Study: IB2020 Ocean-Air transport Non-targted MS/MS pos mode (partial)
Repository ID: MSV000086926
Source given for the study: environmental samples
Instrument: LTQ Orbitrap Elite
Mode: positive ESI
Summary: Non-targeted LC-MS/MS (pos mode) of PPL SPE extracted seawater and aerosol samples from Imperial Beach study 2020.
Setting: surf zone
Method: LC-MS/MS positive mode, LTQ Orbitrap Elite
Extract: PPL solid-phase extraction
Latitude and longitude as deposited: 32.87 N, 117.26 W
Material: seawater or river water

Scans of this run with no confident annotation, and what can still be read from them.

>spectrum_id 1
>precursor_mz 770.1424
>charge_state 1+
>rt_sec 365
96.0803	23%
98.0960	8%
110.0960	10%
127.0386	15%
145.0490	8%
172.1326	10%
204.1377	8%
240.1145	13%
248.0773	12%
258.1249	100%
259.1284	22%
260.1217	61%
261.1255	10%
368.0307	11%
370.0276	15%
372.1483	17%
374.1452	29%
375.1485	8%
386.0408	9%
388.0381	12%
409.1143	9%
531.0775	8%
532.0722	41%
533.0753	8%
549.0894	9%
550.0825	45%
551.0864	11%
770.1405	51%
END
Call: By mass alone: 172.1326 C9H18NO2+, 145.0490 C6H9O4+, 127.0386 C6H7O3+, 110.0960 C7H12N+, 98.0960 C6H12N+, 96.0803 C6H10N+.

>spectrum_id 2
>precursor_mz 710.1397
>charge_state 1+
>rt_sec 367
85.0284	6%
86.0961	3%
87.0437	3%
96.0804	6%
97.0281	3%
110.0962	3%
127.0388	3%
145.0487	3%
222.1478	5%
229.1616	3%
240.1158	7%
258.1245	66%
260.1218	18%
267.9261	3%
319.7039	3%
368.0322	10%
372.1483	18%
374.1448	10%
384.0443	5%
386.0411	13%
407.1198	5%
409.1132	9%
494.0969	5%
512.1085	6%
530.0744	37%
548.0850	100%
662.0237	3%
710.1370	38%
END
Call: Precursor loses C6H10O5 to 548.0850, C6H12O6 to 530.0744. By mass alone: 96.0804 C6H10N+, 85.0284 C4H5O2+.

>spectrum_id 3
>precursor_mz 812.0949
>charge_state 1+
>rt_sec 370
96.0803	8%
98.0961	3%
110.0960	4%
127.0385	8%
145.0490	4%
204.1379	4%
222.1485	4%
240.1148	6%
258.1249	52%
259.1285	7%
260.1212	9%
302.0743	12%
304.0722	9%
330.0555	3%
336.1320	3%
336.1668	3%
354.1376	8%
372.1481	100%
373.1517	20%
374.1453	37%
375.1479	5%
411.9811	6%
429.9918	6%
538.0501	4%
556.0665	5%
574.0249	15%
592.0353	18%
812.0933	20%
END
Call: By mass alone: 127.0385 C6H7O3+, 96.0803 C6H10N+.

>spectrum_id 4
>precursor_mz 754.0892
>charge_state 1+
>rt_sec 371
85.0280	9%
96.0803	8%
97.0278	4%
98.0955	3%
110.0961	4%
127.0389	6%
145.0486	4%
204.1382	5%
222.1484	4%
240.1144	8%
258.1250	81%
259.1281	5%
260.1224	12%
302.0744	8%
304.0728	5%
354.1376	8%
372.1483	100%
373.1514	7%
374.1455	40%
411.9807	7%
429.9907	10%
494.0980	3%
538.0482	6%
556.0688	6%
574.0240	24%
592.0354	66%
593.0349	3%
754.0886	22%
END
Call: Precursor loses C6H10O5 to 592.0354, C6H12O6 to 574.0240. By mass alone: 127.0389 C6H7O3+, 96.0803 C6H10N+, 85.0280 C4H5O2+.

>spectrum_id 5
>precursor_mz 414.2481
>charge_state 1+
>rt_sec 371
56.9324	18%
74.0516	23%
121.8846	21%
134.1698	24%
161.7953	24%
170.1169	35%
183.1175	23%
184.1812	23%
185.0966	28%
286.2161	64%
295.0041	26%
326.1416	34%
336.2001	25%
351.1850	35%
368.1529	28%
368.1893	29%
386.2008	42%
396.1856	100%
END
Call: Ion formula probably C21H36NO7+. This scan alone may not settle the call.

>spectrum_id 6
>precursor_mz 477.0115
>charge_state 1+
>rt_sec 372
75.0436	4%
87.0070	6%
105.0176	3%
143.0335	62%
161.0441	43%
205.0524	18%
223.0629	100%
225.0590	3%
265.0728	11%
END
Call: By mass alone: 161.0441 C6H9O5+, 143.0335 C6H7O4+, 87.0070 C3H3O3+. Candidate ion formulas, none certain: C12H17N2O14S2+ (100% of fragment height).

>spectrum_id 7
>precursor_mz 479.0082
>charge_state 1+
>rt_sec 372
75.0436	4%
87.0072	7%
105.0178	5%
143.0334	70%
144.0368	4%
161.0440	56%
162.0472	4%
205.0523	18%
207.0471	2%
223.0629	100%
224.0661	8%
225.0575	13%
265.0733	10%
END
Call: By mass alone: 161.0440 C6H9O5+, 143.0334 C6H7O4+, 105.0178 C3H5O4+, 87.0072 C3H3O3+.

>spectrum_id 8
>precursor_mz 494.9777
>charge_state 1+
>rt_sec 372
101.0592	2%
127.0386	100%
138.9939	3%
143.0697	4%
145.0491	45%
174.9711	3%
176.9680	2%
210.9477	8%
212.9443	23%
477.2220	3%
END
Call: By mass alone: 145.0491 C6H9O4+, 127.0386 C6H7O3+.

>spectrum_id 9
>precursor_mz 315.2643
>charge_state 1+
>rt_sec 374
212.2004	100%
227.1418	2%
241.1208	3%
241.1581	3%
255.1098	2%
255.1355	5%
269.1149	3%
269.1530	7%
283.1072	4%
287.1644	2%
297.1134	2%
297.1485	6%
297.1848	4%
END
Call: [M+H]+ of C17H34N2O3, probably 2-[3-(decanoylamino)propyl-dimethylazaniumyl]acetate, CCCCCCCCCC(=O)NCCC[N+](C)(C)CC(=O)[O-]. Confidence 0.71.
Assigned peaks: 212.2004 = C13H26NO+ (piece *CCCNC(=O)CCCCCCCCC)
Structure candidates for C17H34N2O3 [M+H]+, most likely first: 2-[3-(decanoylamino)propyl-dimethylazaniumyl]acetate, CCCCCCCCCC(=O)NCCC[N+](C)(C)CC(=O)[O-], p=0.71 | not listed, p=0.29

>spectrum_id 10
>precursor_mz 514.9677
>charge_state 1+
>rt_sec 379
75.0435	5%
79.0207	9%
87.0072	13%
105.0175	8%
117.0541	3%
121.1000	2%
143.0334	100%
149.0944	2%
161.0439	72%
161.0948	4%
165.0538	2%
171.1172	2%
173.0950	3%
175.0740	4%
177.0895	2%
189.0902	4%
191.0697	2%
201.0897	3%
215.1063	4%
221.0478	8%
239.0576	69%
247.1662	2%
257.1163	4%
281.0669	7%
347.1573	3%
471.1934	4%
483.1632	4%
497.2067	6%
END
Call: By mass alone: 161.0439 C6H9O5+, 143.0334 C6H7O4+, 105.0175 C3H5O4+, 87.0072 C3H3O3+.

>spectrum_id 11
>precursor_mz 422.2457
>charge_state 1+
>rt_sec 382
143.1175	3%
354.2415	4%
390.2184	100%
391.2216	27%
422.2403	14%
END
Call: Ion formula probably C24H37ClNO3+. This scan alone may not settle the call. Confidence 0.69.
Assigned peaks: 354.2415 = C23H32NO2+ loss of CH5ClO | 390.2184 = C23H33ClNO2+ loss of CH4O | 422.2403 = precursor

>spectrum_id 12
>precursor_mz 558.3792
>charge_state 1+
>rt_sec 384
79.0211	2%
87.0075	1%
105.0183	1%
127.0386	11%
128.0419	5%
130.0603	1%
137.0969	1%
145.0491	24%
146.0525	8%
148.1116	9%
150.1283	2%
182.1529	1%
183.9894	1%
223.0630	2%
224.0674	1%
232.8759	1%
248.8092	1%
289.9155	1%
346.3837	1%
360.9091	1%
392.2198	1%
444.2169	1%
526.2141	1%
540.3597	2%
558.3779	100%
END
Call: Ion formula probably C33H52NO6+. This ion alone may not settle the call. Confidence 0.60.
Assigned peaks: 127.0386 = C6H7O3+ | 145.0491 = C6H9O4+ | 148.1116 = C10H14N+ | 558.3779 = precursor

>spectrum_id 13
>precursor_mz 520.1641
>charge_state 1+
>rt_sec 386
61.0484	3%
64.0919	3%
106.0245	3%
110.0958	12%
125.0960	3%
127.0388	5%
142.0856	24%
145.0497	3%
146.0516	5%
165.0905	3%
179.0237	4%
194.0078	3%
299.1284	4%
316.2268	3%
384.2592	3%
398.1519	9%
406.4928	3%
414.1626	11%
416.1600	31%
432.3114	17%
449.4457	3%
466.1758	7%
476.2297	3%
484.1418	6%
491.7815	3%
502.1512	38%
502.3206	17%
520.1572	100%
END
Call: Precursor loses H2O to 502.1512, 2 H2O to 484.1418. By mass alone: 165.0905 C10H13O2+, 142.0856 C7H12NO2+, 127.0388 C6H7O3+, 125.0960 C8H13O+, 110.0958 C7H12N+.

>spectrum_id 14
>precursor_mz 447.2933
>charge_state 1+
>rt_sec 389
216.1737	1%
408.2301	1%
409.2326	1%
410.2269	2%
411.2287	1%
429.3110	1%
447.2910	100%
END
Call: Ion formula probably C21H44NaO8+. This ion alone may not settle the call.

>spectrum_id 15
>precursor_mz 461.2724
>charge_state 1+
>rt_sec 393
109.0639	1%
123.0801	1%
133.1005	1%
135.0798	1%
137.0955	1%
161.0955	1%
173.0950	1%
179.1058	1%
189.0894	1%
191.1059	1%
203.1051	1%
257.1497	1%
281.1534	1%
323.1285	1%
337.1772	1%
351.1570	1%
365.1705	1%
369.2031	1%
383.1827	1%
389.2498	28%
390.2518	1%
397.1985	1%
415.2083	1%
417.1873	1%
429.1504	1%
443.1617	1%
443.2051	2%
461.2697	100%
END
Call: Likely formula C21H42O9 ([M+Na]+, ion C21H42NaO9+). This scan alone may not settle the call. Confidence 0.92.
Assigned peaks: 389.2498 = C18H38NaO7+ loss of C3H4O2 | 461.2697 = precursor
Structure candidates for C21H42O9 [M+Na]+, most likely first: CCCCCCOCCOCCOCCOCCOCCOCCOCCC(=O)O, p=0.42 | CC(O)COC(C)COC(C)COC(C)COC(C)COC(C)COCCC(=O)O, p=0.06 | not listed, p=0.52

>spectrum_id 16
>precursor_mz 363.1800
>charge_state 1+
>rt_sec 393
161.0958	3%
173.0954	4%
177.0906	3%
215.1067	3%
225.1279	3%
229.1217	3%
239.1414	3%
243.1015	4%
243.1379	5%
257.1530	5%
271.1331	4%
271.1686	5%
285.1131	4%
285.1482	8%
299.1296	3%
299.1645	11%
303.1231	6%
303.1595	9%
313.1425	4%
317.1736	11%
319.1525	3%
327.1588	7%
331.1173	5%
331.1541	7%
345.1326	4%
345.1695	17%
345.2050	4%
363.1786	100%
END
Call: Likely formula C20H26O6 ([M+H]+, ion C20H27O6+). Confidence 0.93.
Assigned peaks: 161.0958 = C11H13O+ | 173.0954 = C12H13O+ | 177.0906 = C11H13O2+ | 215.1067 = C14H15O2+ | 229.1217 = C15H17O2+ | 239.1414 = C17H19O+ | 243.1015 = C15H15O3+ | 243.1379 = C16H19O2+ | 257.1530 = C17H21O2+ | 271.1686 = C18H23O2+ loss of C2H4O4 | 285.1482 = C18H21O3+ loss of C2H6O3 | 313.1425 = C19H21O4+ loss of CH6O2 | 317.1736 = C19H25O4+ loss of CH2O2 | 319.1525 = C18H23O5+ loss of C2H4O | 327.1588 = C20H23O4+ loss of 2 H2O | 363.1786 = precursor

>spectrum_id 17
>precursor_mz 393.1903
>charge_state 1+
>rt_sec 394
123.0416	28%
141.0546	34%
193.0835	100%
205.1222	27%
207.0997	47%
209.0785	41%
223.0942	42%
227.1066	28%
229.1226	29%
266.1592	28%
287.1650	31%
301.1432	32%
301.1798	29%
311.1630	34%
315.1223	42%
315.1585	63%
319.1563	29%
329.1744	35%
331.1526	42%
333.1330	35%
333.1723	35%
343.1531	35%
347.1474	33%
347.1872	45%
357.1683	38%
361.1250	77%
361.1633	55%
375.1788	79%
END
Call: Precursor loses H2O to 375.1788, CH4O to 361.1633, 2 H2O to 357.1683, C2H6O to 347.1474. By mass alone: 141.0546 C7H9O3+.

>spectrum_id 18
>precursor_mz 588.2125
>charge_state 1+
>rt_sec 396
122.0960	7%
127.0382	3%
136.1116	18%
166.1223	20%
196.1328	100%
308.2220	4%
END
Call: By mass alone: 166.1223 C10H16NO+, 136.1116 C9H14N+, 122.0960 C8H12N+.

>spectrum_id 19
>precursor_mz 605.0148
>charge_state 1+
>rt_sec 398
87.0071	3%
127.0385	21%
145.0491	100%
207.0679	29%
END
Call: By mass alone: 145.0491 C6H9O4+, 127.0385 C6H7O3+.
